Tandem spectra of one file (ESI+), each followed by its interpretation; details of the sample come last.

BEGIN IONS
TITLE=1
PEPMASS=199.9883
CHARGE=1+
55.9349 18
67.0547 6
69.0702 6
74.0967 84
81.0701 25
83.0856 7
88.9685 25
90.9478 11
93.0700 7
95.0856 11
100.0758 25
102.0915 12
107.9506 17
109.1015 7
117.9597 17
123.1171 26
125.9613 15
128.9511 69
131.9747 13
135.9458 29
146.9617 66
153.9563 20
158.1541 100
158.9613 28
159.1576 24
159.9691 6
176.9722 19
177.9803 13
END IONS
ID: Likely inorganic or metal-containing ion. Confidence 0.80. tR 4.1 min.

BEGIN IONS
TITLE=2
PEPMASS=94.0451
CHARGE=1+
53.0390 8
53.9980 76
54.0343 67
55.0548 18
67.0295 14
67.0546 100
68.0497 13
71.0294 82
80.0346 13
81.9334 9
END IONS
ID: No annotation. tR 4.2 min.

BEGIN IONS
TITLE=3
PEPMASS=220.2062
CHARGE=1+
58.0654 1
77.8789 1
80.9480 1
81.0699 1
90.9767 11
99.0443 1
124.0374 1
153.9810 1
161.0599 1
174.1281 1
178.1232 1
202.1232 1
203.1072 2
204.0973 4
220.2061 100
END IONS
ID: Small ions: 81.0699 C6H9+, 58.0654 C3H8N+. tR 4.0 min.

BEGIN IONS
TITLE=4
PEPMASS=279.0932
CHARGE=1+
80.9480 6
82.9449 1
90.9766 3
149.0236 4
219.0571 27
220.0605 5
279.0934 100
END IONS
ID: Ion formula probably C18H16OP+. This scan alone may not settle the call. tR 4.1 min.

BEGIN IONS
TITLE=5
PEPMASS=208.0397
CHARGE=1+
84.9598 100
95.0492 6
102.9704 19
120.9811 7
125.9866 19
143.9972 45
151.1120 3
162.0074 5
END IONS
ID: Reads as calcium adduct ion (CaC7H10N3O2+). Confidence 0.80. tR 4.1 min.

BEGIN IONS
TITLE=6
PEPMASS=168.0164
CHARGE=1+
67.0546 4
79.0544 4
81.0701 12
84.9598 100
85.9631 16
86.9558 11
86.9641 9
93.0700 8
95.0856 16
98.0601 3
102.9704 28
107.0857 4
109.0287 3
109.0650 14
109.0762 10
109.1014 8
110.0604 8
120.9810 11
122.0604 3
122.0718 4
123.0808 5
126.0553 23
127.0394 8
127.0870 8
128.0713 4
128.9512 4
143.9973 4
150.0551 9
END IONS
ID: No confident match or formula. tR 4.2 min.

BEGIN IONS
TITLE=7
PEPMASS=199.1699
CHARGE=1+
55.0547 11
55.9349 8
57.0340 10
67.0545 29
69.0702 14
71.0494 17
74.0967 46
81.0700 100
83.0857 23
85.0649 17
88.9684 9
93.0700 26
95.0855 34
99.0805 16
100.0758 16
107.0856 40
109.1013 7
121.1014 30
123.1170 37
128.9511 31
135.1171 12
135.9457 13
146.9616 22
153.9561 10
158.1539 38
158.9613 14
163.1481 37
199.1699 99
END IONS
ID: C12H23O2+; most likely C12H22O2 as [M+H]+. No structure assigned. Confidence 0.86. tR 4.2 min.
Annotated peaks: 199.1699 = C12H23O2+ (precursor); 163.1481 = C12H19+ loss of 2 H2O; 135.1171 = C10H15+ loss of C2H8O2; 123.1170 = C9H15+ loss of C3H8O2; 121.1014 = C9H13+ loss of C3H10O2; 109.1013 = C8H13+ loss of C4H10O2; 107.0856 = C8H11+ loss of C4H12O2; 99.0805 = C6H11O+; 95.0855 = C7H11+; 93.0700 = C7H9+; 85.0649 = C5H9O+; 83.0857 = C6H11+; 81.0700 = C6H9+; 71.0494 = C4H7O+; 69.0702 = C5H9+; 67.0545 = C5H7+; 57.0340 = C3H5O+; 55.0547 = C4H7+

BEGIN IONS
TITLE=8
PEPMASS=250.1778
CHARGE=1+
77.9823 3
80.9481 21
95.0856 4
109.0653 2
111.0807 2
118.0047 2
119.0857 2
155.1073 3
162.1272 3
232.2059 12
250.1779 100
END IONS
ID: Ion formula C13H25NNaO2+; adduct and structure open. Another ion of the same compound would help confirm this. tR 4.1 min.

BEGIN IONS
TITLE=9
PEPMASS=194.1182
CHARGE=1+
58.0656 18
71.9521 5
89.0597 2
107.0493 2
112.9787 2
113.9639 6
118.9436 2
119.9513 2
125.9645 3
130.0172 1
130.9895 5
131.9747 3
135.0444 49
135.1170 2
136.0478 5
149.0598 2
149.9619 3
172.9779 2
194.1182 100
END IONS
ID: C11H16NO2+; most likely C11H16NO2 as [M]+. No structure assigned. Confidence 0.77. tR 4.2 min.
Candidates for C11H16NO2 [M]+, with the chance of each: (4-carboxyphenyl)methyl-trimethylazanium, C[N+](C)(C)Cc1ccc(C(=O)O)cc1, p=0.48; (3-carboxyphenyl)methyl-trimethylazanium, C[N+](C)(C)Cc1cccc(C(=O)O)c1, p=0.03; something else, p=0.49
Annotated peaks: 194.1182 = C11H16NO2+ (precursor); 135.0444 = C8H7O2+ loss of C3H9N; 107.0493 = C7H7O+ loss of C4H9NO; 58.0656 = C3H8N+

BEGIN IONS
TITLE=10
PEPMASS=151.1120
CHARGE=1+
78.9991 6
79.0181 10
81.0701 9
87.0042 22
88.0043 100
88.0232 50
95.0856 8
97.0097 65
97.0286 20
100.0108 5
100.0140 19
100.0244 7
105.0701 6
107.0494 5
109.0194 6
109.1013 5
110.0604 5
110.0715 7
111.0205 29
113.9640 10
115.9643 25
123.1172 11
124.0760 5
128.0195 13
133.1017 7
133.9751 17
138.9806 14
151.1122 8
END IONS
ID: Ion formula probably C10H15O+. This scan alone may not settle the call. Some main peaks are unassigned, so the spectrum may be mixed. tR 4.0 min.

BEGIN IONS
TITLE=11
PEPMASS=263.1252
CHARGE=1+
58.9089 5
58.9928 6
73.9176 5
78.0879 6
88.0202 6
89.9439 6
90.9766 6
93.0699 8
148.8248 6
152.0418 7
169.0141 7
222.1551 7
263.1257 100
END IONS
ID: Ion formula C13H20NaO4+; adduct and structure open. Another ion of the same compound would help confirm this. tR 4.2 min.

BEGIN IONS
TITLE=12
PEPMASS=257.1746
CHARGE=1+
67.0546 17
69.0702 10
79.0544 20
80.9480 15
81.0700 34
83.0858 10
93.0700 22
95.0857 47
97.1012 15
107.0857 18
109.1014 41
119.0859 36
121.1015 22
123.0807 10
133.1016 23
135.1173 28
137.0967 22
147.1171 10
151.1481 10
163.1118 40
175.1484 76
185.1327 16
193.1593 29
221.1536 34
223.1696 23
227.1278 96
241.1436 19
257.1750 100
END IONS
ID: A weak lead: FA 14:2;O2, C14H24O4, [M+H]+. Confidence 0.63. tR 4.2 min.
Annotated peaks: 257.1750 = C14H25O4+ (precursor); 241.1436 = C13H21O4+ loss of CH4; 227.1278 = C12H19O4+ loss of C2H6; 221.1536 = C14H21O2+ loss of 2 H2O; 193.1593 = C13H21O+ loss of CH2O2 + H2O; 185.1327 = C14H17+ loss of H8O4; 175.1484 = C13H19+ loss of CH6O4; 163.1118 = C11H15O+ loss of C3H10O3; 151.1481 = C11H19+; 147.1171 = C11H15+; 137.0967 = C9H13O+; 135.1173 = C10H15+; 133.1016 = C10H13+; 123.0807 = C8H11O+; 121.1015 = C9H13+; 119.0859 = C9H11+; 109.1014 = C8H13+; 107.0857 = C8H11+; 97.1012 = C7H13+; 95.0857 = C7H11+; 93.0700 = C7H9+; 83.0858 = C6H11+; 81.0700 = C6H9+; 79.0544 = C6H7+; 69.0702 = C5H9+; 67.0546 = C5H7+

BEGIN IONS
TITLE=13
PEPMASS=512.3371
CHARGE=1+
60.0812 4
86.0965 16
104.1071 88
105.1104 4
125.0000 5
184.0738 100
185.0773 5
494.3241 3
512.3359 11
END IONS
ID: A weak lead: LPC 16:0;O, C24H50NO8P, [M+H]+. Confidence 0.99. tR 4.1 min.
Annotated peaks: 512.3359 = C24H51NO8P+ (precursor); 184.0738 = C5H15NO4P+; 125.0000 = C2H6O4P+; 104.1071 = C5H14NO+; 86.0965 = C5H12N+; 60.0812 = C3H10N+

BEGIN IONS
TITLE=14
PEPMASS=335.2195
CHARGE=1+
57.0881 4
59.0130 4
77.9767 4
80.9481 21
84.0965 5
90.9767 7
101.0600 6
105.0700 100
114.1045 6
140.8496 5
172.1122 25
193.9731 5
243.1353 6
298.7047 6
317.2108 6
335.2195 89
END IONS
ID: C18H32NaO4+; most likely C18H32O4 as [M+Na]+. No structure assigned. This scan alone may not settle the call. Confidence 0.88. tR 4.2 min.
Annotated peaks: 335.2195 = C18H32NaO4+ (precursor); 105.0700 = C8H9+; 101.0600 = C5H9O2+; 59.0130 = C2H3O2+

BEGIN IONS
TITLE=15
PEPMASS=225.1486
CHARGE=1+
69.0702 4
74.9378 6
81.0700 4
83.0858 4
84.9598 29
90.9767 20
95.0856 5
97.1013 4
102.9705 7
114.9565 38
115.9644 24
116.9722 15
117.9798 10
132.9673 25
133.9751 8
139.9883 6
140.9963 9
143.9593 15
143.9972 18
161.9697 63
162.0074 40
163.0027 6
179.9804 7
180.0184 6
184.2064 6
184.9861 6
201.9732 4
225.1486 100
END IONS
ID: Ion formula probably C13H21O3+. This spectrum alone may not be enough to confirm it. Some main peaks are unassigned, so the spectrum may be mixed. tR 4.1 min.

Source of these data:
Sample origin: Mus musculus
MS platform: Q Exactive
Time: 10 weeks
Material: blood plasma
Title: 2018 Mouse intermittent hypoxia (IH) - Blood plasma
